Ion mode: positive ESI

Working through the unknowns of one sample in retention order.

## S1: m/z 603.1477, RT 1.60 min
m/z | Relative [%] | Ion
313.0679 | 100 | C15H14NaO6+
601.1318 | 17 | 
332.0875 | 14 | C15H17NaO7+•
314.0932 | 11 | C21H14O3+•
421.1306 | 11 | 
310.0654 | 10 | C12H15NaO8+•
321.0851 | 10 | 
221.0258 | 10 | 
342.9348 | 10 | 
369.0783 | 10 | C14H18NaO10+
467.0255 | 10 | 
455.0849 | 10 | 
427.2002 | 9 | 
368.1012 | 9 | 
391.0646 | 9 | 
255.1551 | 8 | 
283.0964 | 8 | C17H15O4+
179.0202 | 8 | 
Call: Ion formula probably C30H28NaO12+. Confidence 0.55.

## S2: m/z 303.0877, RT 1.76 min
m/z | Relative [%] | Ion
137.0595 | 100 | C8H9O2+
122.0373 | 13 | 
170.9977 | 13 | 
267.2358 | 11 | 
285.0879 | 11 | 
189.1243 | 11 | 
151.0383 | 9 | C8H7O3+
196.1363 | 8 | 
219.0588 | 8 | 
263.0837 | 7 | 
125.0647 | 7 | 
287.0496 | 7 | 
215.1118 | 7 | 
114.0499 | 6 | 
191.1092 | 6 | 
134.0878 | 6 | 
259.0675 | 6 | 
165.0518 | 6 | 
Call: Ion formula probably C16H15O6+. This scan alone may not settle the call. Confidence 0.86.

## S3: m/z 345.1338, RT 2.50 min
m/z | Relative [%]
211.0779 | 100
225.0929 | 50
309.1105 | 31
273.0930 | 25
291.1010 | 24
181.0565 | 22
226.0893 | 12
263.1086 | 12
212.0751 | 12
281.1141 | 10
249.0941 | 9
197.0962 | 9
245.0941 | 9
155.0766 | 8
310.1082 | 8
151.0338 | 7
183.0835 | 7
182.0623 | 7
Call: Ion formula probably C19H21O6+. This scan alone may not settle the call. Much of the strong signal is not assigned to this ion.

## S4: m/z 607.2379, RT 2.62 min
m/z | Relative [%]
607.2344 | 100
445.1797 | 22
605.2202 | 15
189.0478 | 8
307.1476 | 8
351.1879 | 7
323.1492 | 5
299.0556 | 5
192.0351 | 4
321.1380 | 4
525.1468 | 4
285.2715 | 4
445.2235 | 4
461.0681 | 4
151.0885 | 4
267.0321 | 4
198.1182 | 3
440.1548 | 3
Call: Ion formula probably C28H40NaO13+. This scan alone may not settle the call.

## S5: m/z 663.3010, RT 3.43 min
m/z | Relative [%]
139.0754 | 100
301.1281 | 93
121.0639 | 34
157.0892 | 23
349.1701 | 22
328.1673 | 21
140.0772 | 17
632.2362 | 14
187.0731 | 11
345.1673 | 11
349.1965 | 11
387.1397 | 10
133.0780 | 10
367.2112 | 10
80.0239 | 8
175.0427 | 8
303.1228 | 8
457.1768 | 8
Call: Low-mass fragments fit 80.0239 C3H2N3+. No confident formula. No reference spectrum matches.

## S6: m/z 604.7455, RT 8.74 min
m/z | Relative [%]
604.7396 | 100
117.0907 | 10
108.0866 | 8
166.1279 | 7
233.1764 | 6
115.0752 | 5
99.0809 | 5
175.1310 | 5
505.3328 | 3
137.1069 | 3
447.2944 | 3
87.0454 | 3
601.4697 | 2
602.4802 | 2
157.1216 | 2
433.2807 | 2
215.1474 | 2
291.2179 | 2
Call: Low-mass fragments fit 137.1069 C8H13N2+, 115.0752 C6H11O2+, 99.0809 C6H11O+. No confident formula. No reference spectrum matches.

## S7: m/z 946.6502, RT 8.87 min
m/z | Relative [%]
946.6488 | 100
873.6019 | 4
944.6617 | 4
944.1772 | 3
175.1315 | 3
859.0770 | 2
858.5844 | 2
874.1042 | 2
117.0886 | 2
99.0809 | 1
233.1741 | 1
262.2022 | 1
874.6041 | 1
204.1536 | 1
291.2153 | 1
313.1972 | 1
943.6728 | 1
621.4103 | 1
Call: Low-mass fragments fit 99.0809 C6H11O+. No confident formula. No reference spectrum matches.

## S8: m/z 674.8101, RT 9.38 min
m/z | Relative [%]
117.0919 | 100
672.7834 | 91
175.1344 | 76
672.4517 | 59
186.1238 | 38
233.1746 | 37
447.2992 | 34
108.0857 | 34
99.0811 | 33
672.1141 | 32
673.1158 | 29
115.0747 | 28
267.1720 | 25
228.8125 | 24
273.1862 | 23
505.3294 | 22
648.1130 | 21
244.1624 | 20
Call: Low-mass fragments fit 99.0811 C6H11O+. No confident formula. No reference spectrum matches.

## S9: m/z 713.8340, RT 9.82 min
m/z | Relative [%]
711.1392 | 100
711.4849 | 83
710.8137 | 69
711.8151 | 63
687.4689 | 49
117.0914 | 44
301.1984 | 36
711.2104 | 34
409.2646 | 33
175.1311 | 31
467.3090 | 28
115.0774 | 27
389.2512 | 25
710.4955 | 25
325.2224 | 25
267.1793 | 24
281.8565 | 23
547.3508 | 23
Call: Low-mass fragments fit 117.0914 C6H13O2+. No confident formula. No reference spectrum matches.

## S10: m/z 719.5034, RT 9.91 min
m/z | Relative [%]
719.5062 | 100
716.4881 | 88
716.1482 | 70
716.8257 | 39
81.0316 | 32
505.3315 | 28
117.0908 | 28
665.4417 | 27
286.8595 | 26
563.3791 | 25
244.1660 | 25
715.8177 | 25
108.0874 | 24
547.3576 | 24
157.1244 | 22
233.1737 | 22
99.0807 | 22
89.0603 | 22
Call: Low-mass fragments fit 99.0807 C6H11O+, 89.0603 C4H9O2+. Often a marker: 89.0603 (polyethylene glycol unit); isomers are possible. No confident formula. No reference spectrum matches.

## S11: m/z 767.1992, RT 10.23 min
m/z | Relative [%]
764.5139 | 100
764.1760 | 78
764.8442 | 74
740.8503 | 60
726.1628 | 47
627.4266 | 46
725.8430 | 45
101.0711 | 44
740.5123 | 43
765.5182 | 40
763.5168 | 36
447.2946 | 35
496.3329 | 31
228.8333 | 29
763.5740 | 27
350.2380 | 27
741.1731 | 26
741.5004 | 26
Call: Low-mass fragments fit 101.0711 C4H9N2O+. No confident formula. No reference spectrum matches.
